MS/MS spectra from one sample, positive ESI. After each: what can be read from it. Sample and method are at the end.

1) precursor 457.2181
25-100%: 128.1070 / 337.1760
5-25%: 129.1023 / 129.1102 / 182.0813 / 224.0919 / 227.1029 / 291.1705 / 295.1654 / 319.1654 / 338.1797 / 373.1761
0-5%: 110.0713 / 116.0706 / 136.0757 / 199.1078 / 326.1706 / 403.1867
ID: Losses from the precursor: C6H10O5 to 295.1654. Best ion formula, uncertain: C21H33N2O9+. Estimated probability 0.61. tR 2.3 min.

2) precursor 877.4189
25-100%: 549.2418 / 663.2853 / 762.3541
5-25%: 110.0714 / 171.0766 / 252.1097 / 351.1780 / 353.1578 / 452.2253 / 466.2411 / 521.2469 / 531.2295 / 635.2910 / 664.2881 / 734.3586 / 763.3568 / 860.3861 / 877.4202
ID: Best ion formula, uncertain: C37H57N12O13+. Estimated probability 0.53. tR 2.1 min.

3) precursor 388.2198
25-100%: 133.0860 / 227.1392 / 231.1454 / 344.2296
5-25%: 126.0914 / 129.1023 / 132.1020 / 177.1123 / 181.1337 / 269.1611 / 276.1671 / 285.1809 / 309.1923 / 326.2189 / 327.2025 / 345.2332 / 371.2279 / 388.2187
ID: Losses from the precursor: CO2 to 344.2296. Fragments with one fitting formula: 133.0860 C6H13O3+, 132.1020 C6H14NO2+, 126.0914 C7H12NO+. tR 2.2 min.

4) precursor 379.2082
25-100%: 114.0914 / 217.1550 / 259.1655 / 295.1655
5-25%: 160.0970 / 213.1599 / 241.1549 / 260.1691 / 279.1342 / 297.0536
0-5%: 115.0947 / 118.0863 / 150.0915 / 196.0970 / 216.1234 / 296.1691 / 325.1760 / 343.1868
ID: Losses from the precursor: C6H10O5 to 217.1550. Assigned ions: 295.1655 C15H23N2O4+, 279.1342 C14H19N2O4+, 259.1655 C12H23N2O4+, 217.1550 C10H21N2O3+, 213.1599 C11H21N2O2+, 114.0914 C6H12NO+. Likely formula C16H30N2O8 ([M+H]+, ion C16H31N2O8+). Estimated probability 0.77. tR 2.0 min.

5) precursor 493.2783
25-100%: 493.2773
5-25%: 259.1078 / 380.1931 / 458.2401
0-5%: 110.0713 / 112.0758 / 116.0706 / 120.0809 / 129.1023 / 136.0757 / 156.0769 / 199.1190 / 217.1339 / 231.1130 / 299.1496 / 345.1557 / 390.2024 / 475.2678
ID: Losses from the precursor: H2O to 475.2678. Likely formula C23H36N6O6 ([M+H]+, ion C23H37N6O6+). Estimated probability 0.89. tR 2.3 min.

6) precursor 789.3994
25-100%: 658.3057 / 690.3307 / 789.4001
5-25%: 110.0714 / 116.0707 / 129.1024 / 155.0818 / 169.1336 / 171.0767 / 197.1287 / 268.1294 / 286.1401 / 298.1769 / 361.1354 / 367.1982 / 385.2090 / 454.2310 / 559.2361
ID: Best ion formula, uncertain: C33H57N8O14+. Estimated probability 0.66. tR 2.2 min.

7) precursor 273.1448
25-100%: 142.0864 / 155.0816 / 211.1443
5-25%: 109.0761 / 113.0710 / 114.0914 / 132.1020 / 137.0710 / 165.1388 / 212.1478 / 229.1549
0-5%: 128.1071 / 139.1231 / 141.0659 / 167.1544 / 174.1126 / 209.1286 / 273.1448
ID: Losses from the precursor: CO2 to 229.1549. Fragment formulas: 229.1549 C11H21N2O3+, 211.1443 C11H19N2O2+, 155.0816 C7H11N2O2+, 142.0864 C7H12NO2+. Likely formula C12H20N2O5 ([M+H]+, ion C12H21N2O5+). Estimated probability 0.74. tR 2.3 min.

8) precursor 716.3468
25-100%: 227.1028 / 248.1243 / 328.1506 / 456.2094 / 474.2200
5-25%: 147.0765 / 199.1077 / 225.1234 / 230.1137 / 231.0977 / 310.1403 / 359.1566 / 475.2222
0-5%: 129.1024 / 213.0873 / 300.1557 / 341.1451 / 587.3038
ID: Main product ions: 328.1506 C14H22N3O6+, 248.1243 C9H18N3O5+, 230.1137 C9H16N3O4+, 227.1028 C10H15N2O4+, 199.1077 C9H15N2O3+, 147.0765 C5H11N2O3+. Best ion formula, uncertain: C30H50N7O13+. Estimated probability 0.68. tR 2.2 min.

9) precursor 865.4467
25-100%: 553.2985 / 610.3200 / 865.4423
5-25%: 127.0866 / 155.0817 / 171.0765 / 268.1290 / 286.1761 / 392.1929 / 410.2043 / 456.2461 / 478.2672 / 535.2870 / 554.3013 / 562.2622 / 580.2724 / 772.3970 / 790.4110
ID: Fragments with one fitting formula: 171.0765 C7H11N2O3+, 155.0817 C7H11N2O2+, 127.0866 C6H11N2O+. tR 2.2 min.

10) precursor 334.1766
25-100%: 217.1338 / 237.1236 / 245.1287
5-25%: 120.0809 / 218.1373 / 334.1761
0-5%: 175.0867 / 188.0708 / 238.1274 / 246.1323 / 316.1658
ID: [M+H]+ of C17H23N3O4; a weak lead is Pro-Phe-Ala, CC(NC(=O)C(Cc1ccccc1)NC(=O)C1CCCN1)C(=O)O or something close to it. Estimated probability 0.52. tR 2.0 min.
Chance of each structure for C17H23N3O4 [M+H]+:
  Pro-Phe-Ala, CC(NC(=O)C(Cc1ccccc1)NC(=O)C1CCCN1)C(=O)O (0.39)
  not listed (0.61)

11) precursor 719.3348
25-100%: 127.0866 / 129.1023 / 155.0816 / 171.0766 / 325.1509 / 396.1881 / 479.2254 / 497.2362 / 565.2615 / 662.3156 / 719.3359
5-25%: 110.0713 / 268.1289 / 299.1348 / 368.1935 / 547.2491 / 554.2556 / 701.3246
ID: Losses from the precursor: H2O to 701.3246. Likely formula C32H46N8O11 ([M+H]+, ion C32H47N8O11+). This scan alone may not settle the call. Estimated probability 0.80. tR 2.2 min.
Chance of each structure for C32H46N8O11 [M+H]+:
  CC(C)C(NC(=O)C(CC(=O)O)NC(=O)C1CCCN1C(=O)C(CC(N)=O)NC(=O)C(N)Cc1ccccc1)C(=O)NC(CCC(N)=O)C(=O)O (in silico) (0.12)
  not listed (0.88)

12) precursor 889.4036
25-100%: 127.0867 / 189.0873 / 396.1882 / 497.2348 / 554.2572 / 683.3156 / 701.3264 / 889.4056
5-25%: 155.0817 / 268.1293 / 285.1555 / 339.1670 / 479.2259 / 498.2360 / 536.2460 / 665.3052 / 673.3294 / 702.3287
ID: Fragments with one fitting formula: 155.0817 C7H11N2O2+, 127.0867 C6H11N2O+. tR 2.1 min.

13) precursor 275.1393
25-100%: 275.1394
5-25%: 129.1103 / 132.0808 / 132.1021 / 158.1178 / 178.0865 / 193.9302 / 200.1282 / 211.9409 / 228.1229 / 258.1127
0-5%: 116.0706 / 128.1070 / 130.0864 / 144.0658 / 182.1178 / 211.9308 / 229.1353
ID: Losses from the precursor: NH3 to 258.1127. Best ion formula, uncertain: C15H19N2O3+. Estimated probability 0.55. tR 2.2 min.

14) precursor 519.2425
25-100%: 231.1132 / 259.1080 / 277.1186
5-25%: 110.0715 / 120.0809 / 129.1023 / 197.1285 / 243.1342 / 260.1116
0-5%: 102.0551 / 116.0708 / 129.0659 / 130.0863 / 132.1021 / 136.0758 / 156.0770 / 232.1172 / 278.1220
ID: Best ion formula, uncertain: C25H35N4O8+. Estimated probability 0.81. tR 2.0 min.

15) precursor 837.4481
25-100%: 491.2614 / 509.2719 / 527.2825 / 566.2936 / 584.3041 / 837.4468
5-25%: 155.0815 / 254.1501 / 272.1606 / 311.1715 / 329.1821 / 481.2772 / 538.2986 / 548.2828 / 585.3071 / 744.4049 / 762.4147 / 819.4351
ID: Losses from the precursor: C2H5NO2 to 762.4147. Fragments with one fitting formula: 155.0815 C7H11N2O2+. tR 2.3 min.

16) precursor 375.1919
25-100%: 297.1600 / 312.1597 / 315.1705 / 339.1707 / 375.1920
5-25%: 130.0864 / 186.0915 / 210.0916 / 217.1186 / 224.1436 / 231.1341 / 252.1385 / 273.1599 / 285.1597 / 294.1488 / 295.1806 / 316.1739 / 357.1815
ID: Losses from the precursor: H2O to 357.1815, 2 H2O to 339.1707, C2H4O2 to 315.1705. Peaks explained: 315.1705 C18H23N2O3+, 312.1597 C19H22NO3+. Likely formula C20H26N2O5 ([M+H]+, ion C20H27N2O5+). Estimated probability 0.84. tR 2.1 min.

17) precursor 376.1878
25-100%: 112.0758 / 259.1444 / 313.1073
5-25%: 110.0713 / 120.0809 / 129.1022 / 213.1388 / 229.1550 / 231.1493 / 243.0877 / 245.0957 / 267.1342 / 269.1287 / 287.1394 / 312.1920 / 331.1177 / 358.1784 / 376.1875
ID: Fragments with one fitting formula: 129.1022 C6H13N2O+, 112.0758 C6H10NO+, 110.0713 C5H8N3+. tR 2.3 min.

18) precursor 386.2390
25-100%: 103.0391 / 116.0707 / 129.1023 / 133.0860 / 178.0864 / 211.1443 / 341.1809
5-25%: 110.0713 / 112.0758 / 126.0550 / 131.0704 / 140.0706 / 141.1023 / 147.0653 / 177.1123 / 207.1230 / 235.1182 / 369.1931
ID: Losses from the precursor: C2H7N to 341.1809. Best ion formula, uncertain: C16H36NO9+. This scan alone may not settle the call. Estimated probability 0.74. tR 2.0 min.

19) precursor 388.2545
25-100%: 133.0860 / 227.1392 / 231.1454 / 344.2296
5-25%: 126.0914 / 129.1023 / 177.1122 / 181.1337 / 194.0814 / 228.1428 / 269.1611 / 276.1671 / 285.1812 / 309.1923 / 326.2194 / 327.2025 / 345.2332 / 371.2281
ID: Best ion formula, uncertain: C16H38NO9+. This scan alone may not settle the call. tR 2.2 min.

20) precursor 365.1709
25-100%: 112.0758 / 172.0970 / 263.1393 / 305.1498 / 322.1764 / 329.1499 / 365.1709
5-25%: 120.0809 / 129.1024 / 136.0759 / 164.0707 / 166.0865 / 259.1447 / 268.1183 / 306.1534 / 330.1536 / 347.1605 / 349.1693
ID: Losses from the precursor: 2 H2O to 329.1499, C2H4O2 to 305.1498. Best ion formula, uncertain: C18H25N2O6+. This scan alone may not settle the call. Estimated probability 0.75. tR 2.0 min.

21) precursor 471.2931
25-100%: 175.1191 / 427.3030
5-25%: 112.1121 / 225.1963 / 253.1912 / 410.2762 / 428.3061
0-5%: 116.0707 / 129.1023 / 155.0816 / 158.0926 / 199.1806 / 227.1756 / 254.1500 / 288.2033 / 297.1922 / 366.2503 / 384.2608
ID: Losses from the precursor: CO2 to 427.3030. Fragments with one fitting formula: 112.1121 C7H14N+. tR 2.3 min.

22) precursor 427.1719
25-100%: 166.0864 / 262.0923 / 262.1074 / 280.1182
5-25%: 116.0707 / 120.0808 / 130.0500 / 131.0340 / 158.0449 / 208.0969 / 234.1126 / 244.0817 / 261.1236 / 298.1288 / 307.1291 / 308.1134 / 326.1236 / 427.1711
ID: Losses from the precursor: C5H7NO3 to 298.1288. Best ion formula, uncertain: C19H27N2O9+. Another ion of the same compound would help confirm this. Estimated probability 0.67. tR 2.4 min.

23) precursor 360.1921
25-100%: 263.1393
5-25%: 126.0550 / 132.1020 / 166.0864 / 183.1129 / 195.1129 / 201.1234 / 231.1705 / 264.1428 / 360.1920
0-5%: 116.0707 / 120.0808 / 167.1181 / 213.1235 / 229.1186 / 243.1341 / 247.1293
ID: [M+H]+ of C19H25N3O4; a weak lead is Pro-Pro-Phe, O=C(O)C(Cc1ccccc1)NC(=O)C1CCCN1C(=O)C1CCCN1 or something close to it. Estimated probability 0.53. tR 2.2 min.
Chance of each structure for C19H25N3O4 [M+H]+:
  Pro-Pro-Phe, O=C(O)C(Cc1ccccc1)NC(=O)C1CCCN1C(=O)C1CCCN1 (0.53)
  Pro-Phe-Pro, O=C(NC(Cc1ccccc1)C(=O)N1CCCC1C(=O)O)C1CCCN1 (0.07)
  Phe-Pro-Pro, NC(Cc1ccccc1)C(=O)N1CCCC1C(=O)N1CCCC1C(=O)O (0.03)
  not listed (0.37)

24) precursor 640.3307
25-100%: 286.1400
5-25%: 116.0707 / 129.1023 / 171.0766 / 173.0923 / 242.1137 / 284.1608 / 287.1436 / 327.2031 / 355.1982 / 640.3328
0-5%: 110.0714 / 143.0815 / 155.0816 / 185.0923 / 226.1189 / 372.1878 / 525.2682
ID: Main product ions: 327.2031 C15H27N4O4+, 286.1400 C12H20N3O5+, 171.0766 C7H11N2O3+, 116.0707 C5H10NO2+. Best ion formula, uncertain: C28H46N7O10+. Estimated probability 0.79. tR 2.0 min.

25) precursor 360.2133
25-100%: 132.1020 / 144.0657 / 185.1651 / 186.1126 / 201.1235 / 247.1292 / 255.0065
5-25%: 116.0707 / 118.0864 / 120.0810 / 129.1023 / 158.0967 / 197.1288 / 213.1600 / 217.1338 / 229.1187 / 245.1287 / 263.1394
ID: Best ion formula, uncertain: C16H30N3O6+. Estimated probability 0.61. tR 2.2 min.
Chance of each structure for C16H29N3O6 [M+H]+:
  Ile-Glu-Val, CCC(C)C(N)C(=O)NC(CCC(=O)O)C(=O)NC(C(=O)O)C(C)C (0.14)
  Leu-Asp-Leu, CC(C)CC(N)C(=O)NC(CC(=O)O)C(=O)NC(CC(C)C)C(=O)O (0.08)
  Ile-Asp-Ile, CCC(C)C(N)C(=O)NC(CC(=O)O)C(=O)NC(C(=O)O)C(C)CC (0.06)
  Ile-Asp-Leu, CCC(C)C(N)C(=O)NC(CC(=O)O)C(=O)NC(CC(C)C)C(=O)O (0.04)
  not listed (0.68)

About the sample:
Source: Rhodococcus sp. OK269
Mass spectrometer: Q Exactive
Method: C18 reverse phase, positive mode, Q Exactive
Extract: methanol-water (1:1)
Medium: R2A
Material: culture supernatant
Strain: Rhodococcus sp. OK269
Project: Populus trees 153 microbial isolates
Keywords: Populus tree, Plant-microbiome
